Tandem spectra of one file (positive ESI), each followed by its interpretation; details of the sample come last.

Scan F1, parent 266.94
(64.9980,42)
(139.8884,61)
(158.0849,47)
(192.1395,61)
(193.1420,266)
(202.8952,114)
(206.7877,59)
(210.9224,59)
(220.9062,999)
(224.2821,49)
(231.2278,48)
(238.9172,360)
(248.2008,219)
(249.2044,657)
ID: Reads as inorganic or metal-containing ion. This scan alone may not settle the call. RT = 3352 s

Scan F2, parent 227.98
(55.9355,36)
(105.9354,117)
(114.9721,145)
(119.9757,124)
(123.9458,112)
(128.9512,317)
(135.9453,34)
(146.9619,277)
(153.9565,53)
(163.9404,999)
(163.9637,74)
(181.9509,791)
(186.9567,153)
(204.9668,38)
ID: Reads as inorganic or metal-containing ion. RT = 3352 s

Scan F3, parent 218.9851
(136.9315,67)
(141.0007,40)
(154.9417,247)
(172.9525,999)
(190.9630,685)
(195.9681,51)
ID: Reads as inorganic or metal-containing ion. RT = 3353 s

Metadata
Organism or sample type: Streptomyces coelicolor
Instrument: Diones UltiMate 3000
Preparation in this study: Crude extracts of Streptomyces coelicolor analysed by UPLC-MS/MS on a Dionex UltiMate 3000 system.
Title: Streptomyces data August 2019
Repository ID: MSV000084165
